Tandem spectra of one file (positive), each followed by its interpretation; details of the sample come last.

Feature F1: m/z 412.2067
m/z 70.065 = 199 (C4H8N+); 72.081 = 106 (C4H10N+); 84.044 = 52 (C4H6NO+); 84.081 = 199 (C5H10N+); 86.096 = 179 (C5H12N+); 95.060 = 39 (C5H7N2+); 110.071 = 101 (C5H8N3+); 114.066 = 249 (C4H8N3O+); 116.071 = 83; 136.075 = 45 (C8H10NO+); 316.165 = 132 (C17H22N3O3+ (loss of C2H8O4)); 334.174 = 106; 366.202 = 765 (C18H28N3O5+ (loss of CH2O2)); 412.206 = 999 (precursor).
Assignment: Best ion formula, uncertain: C19H30N3O7+. This ion alone may not settle the call. Confidence 0.63. It comes off at 2.9 min.

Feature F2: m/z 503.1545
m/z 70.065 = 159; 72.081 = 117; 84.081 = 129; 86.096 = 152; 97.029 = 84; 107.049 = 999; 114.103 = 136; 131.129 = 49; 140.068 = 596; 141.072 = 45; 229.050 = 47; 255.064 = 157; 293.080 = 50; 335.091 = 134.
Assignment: Small ions: 114.103 C5H12N3+, 107.049 C7H7O+, 97.029 C5H5O2+, 86.096 C5H12N+, 84.081 C5H10N+, 72.081 C4H10N+, 70.065 C4H8N+. Commonly read as 86.096 (leucine or isoleucine immonium), 70.065 (proline immonium), though other structures fit. It comes off at 3.2 min.

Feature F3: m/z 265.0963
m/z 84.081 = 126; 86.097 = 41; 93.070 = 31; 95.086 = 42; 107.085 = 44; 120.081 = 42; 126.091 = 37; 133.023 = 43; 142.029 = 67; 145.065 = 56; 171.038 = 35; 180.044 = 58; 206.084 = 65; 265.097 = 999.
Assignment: Formula candidates: C16H13N2O2+ (73% of fragment height); C8H17N4O4S+ (67% of fragment height). The first would be C16H12N2O2 as [M+H]+. Small ions: 120.081 C8H10N+, 107.085 C8H11+, 95.086 C7H11+, 93.070 C7H9+, 86.097 C5H12N+, 84.081 C5H10N+. Commonly read as 120.081 (phenylalanine immonium), 86.097 (leucine or isoleucine immonium), 84.081 (lysine or pipecolate immonium), though other structures fit. It comes off at 3.2 min.

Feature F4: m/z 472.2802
m/z 70.065 = 298 (C4H8N+); 72.081 = 659 (C4H10N+); 84.081 = 279 (C5H10N+); 86.096 = 503 (C5H12N+); 107.049 = 171 (C7H7O+); 114.066 = 152 (C4H8N3O+); 116.071 = 65 (C5H10NO2+); 136.076 = 67 (C8H10NO+); 137.060 = 145 (C8H9O2+); 140.068 = 134; 156.077 = 72 (C6H10N3O2+); 206.118 = 999 (C12H16NO2+); 236.127 = 432 (C13H18NO3+); 472.281 = 755 (precursor).
Assignment: Best ion formula, uncertain: C26H38N3O5+. Confidence 0.57. It comes off at 2.9 min.
Candidates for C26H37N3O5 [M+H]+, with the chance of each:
- 11% COc1cc(CCC(=O)NCCCCNCCCNC(=O)CCc2ccc(O)cc2)ccc1O (in silico)
- 89% other

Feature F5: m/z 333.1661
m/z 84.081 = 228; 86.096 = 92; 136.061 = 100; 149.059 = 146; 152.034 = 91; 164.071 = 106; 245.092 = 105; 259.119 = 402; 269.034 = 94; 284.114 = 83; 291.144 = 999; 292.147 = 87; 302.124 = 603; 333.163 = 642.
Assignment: Formula candidates: C15H29N2O2S2+ (63% of fragment height). Precursor loses CH5N to 302.124. Small ions: 86.096 C5H12N+, 84.081 C5H10N+. Commonly read as 84.081 (lysine or pipecolate immonium), though other structures fit. It comes off at 2.9 min.

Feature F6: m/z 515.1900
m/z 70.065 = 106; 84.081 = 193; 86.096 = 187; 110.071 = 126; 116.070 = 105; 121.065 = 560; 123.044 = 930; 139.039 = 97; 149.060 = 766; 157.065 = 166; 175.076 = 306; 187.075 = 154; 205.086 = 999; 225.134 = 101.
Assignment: Small ions: 139.039 C7H7O3+, 123.044 C7H7O2+, 121.065 C8H9O+, 116.070 C5H10NO2+, 110.071 C5H8N3+, 86.096 C5H12N+, 84.081 C5H10N+, 70.065 C4H8N+. Commonly read as 86.096 (leucine or isoleucine immonium), 84.081 (lysine or pipecolate immonium), though other structures fit. It comes off at 3.2 min.

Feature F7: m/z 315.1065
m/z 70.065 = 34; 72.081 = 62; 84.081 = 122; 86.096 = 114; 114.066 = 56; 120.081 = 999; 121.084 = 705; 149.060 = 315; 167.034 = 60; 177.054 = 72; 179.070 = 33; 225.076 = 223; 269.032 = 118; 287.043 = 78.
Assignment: Small ions: 120.081 C8H10N+, 114.066 C4H8N3O+, 86.096 C5H12N+, 84.081 C5H10N+, 72.081 C4H10N+. Commonly read as 120.081 (phenylalanine immonium), though other structures fit. It comes off at 2.9 min.

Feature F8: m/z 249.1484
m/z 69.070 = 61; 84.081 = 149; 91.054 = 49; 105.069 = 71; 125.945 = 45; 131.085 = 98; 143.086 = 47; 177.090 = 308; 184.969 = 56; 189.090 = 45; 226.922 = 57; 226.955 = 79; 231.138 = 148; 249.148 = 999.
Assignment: Precursor loses H2O to 231.138. Small ions: 143.086 C11H11+, 131.085 C10H11+, 105.069 C8H9+, 91.054 C7H7+, 84.081 C5H10N+, 69.070 C5H9+. Commonly read as 91.054 (benzyl or tropylium), 84.081 (lysine or pipecolate immonium), though other structures fit. It comes off at 3.2 min.

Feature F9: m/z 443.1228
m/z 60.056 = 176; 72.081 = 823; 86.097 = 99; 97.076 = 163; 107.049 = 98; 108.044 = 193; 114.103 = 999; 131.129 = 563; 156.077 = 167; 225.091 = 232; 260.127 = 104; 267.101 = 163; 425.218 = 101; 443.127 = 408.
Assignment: Formula candidates: C17H23N4O8S+ (96% of fragment height). Small ions: 156.077 C6H10N3O2+, 131.129 C5H15N4+, 114.103 C5H12N3+, 108.044 C6H6NO+, 107.049 C7H7O+, 97.076 C5H9N2+, 86.097 C5H12N+, 72.081 C4H10N+. It comes off at 3.1 min.

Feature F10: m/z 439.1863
m/z 70.065 = 131 (C4H8N+); 72.081 = 484 (C4H10N+); 84.081 = 121 (C5H10N+); 86.096 = 233 (C5H12N+); 120.081 = 78 (C8H10N+); 147.044 = 141 (C9H7O2+); 201.055 = 999 (C12H9O3+); 204.102 = 178 (C12H14NO2+); 256.060 = 727 (C14H10NO4+); 291.065 = 80 (C18H11O4+); 298.106 = 309; 323.091 = 472 (C19H15O5+); 422.159 = 418 (C24H24NO6+ (loss of NH3)); 439.186 = 841 (precursor).
Assignment: C24H27N2O6+; most likely C24H26N2O6 as [M+H]+. No structure assigned. Confidence 0.85. It comes off at 3.0 min.

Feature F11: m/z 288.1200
m/z 70.065 = 94 (C4H8N+); 72.081 = 80 (C4H10N+); 81.033 = 54 (C5H5O+); 81.070 = 60 (C6H9+); 84.081 = 237 (C5H10N+); 86.097 = 73 (C5H12N+); 90.977 = 99; 91.054 = 73 (C7H7+); 107.049 = 150 (C7H7O+); 121.102 = 63 (C9H13+); 123.044 = 195 (C7H7O2+); 130.087 = 72 (C6H12NO2+); 246.113 = 185 (C14H16NO3+ (loss of H3NaO)); 288.120 = 999 (precursor).
Assignment: Best ion formula, uncertain: C14H19NNaO4+. This scan alone may not settle the call. Confidence 0.89. It comes off at 2.9 min.

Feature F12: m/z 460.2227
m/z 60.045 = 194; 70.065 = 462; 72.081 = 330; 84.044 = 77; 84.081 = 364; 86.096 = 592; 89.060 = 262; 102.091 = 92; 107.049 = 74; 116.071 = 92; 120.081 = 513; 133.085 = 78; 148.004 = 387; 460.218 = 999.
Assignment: Small ions: 120.081 C8H10N+, 116.071 C5H10NO2+, 107.049 C7H7O+, 102.091 C5H12NO+, 89.060 C4H9O2+, 86.096 C5H12N+, 84.081 C5H10N+, 84.044 C4H6NO+, 72.081 C4H10N+, 70.065 C4H8N+, 60.045 C2H6NO+. Commonly read as 120.081 (phenylalanine immonium), 89.060 (polyethylene glycol unit), 86.096 (leucine or isoleucine immonium), though other structures fit. It comes off at 3.1 min.

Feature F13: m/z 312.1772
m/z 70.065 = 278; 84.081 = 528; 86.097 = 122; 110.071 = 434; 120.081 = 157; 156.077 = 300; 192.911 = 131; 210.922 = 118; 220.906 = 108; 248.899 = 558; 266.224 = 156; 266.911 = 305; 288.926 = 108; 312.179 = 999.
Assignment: The ion is C14H27NNaO5+. This ion alone may not settle the call. It comes off at 3.0 min.

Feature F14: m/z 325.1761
m/z 55.055 = 25; 70.065 = 62 (C4H8N+); 83.086 = 30; 84.081 = 34; 86.096 = 34; 104.053 = 38; 126.091 = 48 (C7H12NO+); 133.032 = 25; 136.076 = 115 (C8H10NO+); 150.058 = 50; 164.071 = 999 (C9H10NO2+); 165.075 = 56; 182.081 = 595 (C9H12NO3+); 183.084 = 28.
Assignment: Best ion formula, uncertain: C16H25N2O5+. The call may need more than this one scan. Confidence 0.50. It comes off at 3.1 min.

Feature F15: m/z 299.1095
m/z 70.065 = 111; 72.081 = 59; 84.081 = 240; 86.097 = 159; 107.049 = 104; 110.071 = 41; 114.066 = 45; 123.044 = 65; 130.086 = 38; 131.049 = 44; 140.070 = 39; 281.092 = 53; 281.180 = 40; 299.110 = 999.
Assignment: Formula candidates: C10H15N6O5+ (76% of fragment height). Small ions: 140.070 C7H10NO2+, 130.086 C6H12NO2+, 123.044 C7H7O2+, 114.066 C4H8N3O+, 110.071 C5H8N3+, 107.049 C7H7O+, 86.097 C5H12N+, 84.081 C5H10N+, 72.081 C4H10N+, 70.065 C4H8N+. Commonly read as 110.071 (histidine immonium), 86.097 (leucine or isoleucine immonium), 84.081 (lysine or pipecolate immonium), though other structures fit. It comes off at 2.8 min.

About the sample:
Organism: Mus musculus
Acquired on: Q Exactive
Preparation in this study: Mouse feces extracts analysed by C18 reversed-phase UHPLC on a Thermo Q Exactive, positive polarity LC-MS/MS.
Medium: normal chow diet
Genotype: ob/ob leptin-deficient
Material: feces
Project: SEED - Fpr1
Keywords: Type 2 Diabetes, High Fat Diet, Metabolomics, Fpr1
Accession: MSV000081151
